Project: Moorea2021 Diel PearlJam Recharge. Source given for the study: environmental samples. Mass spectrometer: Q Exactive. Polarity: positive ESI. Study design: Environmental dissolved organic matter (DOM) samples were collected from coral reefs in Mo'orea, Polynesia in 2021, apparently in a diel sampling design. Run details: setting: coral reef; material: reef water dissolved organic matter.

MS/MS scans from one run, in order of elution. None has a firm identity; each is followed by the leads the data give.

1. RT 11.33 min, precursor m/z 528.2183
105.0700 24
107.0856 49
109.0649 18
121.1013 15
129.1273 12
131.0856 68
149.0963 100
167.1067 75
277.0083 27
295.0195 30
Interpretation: Low-mass fragments fit 149.0963 C10H13O+, 131.0856 C10H11+, 129.1273 C8H17O+, 121.1013 C9H13+, 109.0649 C7H9O+, 107.0856 C8H11+, 105.0700 C8H9+. Candidate ion formulas, none certain: C25H39NO7PS+ (100% of fragment height). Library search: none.

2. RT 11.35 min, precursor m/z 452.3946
85.1016 1
87.0441 1
89.0598 100
107.0705 2
133.0860 76
151.0966 7 C6H15O4+
177.1124 12
195.1230 6 C8H19O5+
239.1492 100 C10H23O6+
Interpretation: Likely CCCCCCCCCCCCCCOCCOCCOCCOCCOCCO or a close isomer (C24H50O6, [M+NH4]+). Class: Organooxygen compounds.
Possible structures for C24H50O6 [M+NH4]+ (probability): CCCCCCCCCCCCCCOCCOCCOCCOCCOCCO, p=0.75; not listed, p=0.25

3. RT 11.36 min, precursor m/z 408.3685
85.1015 1
89.0599 73
107.0704 6 C4H11O3+
133.0860 44
151.0967 9 C6H15O4+
177.1124 8
195.1229 100 C8H19O5+
Interpretation: [M+NH4]+ of C22H46O5; a weak lead is 2-[2-[2-(2-tetradecoxyethoxy)ethoxy]ethoxy]ethanol, CCCCCCCCCCCCCCOCCOCCOCCOCCO or something close to it. Class: Organooxygen compounds.
Possible structures for C22H46O5 [M+NH4]+ (probability): 2-[2-[2-(2-tetradecoxyethoxy)ethoxy]ethoxy]ethanol, CCCCCCCCCCCCCCOCCOCCOCCOCCO, p=0.64; not listed, p=0.36

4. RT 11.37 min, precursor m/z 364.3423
89.0599 67
107.0704 4
133.0861 12
151.0967 100 C6H15O4+
Interpretation: [M+NH4]+ of C20H42O4; a weak lead is 2-[2-(2-tetradecoxyethoxy)ethoxy]ethanol, CCCCCCCCCCCCCCOCCOCCOCCO or something close to it. Class: Organooxygen compounds.
Possible structures for C20H42O4 [M+NH4]+ (probability): 2-[2-(2-tetradecoxyethoxy)ethoxy]ethanol, CCCCCCCCCCCCCCOCCOCCOCCO, p=0.70; not listed, p=0.30

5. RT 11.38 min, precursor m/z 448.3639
83.0856 12 C6H11+
95.0856 39 C7H11+
109.1013 26 C8H13+
131.1067 13 C7H15O2+
166.1225 18 C10H16NO+
185.1175 81 C10H17O3+
199.1330 100 C11H19O3+
213.1491 73 C12H21O3+
227.1645 45 C13H23O3+
341.2692 24
Interpretation: Likely formula C24H46O6 ([M+NH4]+, ion C24H50NO6+). A better scan would help confirm this.

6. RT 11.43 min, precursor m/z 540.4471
83.0857 4 C6H11+
85.1018 13 C6H13+
89.0599 100
117.0909 4 C6H13O2+
133.0860 57
177.1127 15
196.1696 5 C12H22NO+
283.1740 4
327.2021 24 C14H31O8+
523.4202 10 C28H59O8+ loss of NH3
Interpretation: [M+NH4]+ of C28H58O8; a weak lead is CCCCCCCCCCCCCCOCCOCCOCCOCCOCCOCCOCCO or something close to it. Class: Organooxygen compounds.
Possible structures for C28H58O8 [M+NH4]+ (probability): CCCCCCCCCCCCCCOCCOCCOCCOCCOCCOCCOCCO, p=0.59; not listed, p=0.41

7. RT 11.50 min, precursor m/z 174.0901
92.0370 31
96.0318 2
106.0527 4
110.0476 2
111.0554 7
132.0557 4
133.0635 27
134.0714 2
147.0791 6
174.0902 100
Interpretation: Precursor loses HCN to 147.0791. Low-mass fragments fit 134.0714 C7H8N3+, 132.0557 C7H6N3+. No formula scored well. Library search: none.

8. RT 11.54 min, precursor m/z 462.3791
83.0857 7 C6H11+
109.1013 21 C8H13+
131.1069 13 C7H15O2+
197.1536 7 C12H21O2+
199.1330 100 C11H19O3+
213.1486 43 C12H21O3+
221.1542 8 C14H21O2+
239.1640 13 C14H23O3+
327.2537 7
355.2860 10
Interpretation: Ion formula probably C25H52NO6+. A better scan would help confirm this.
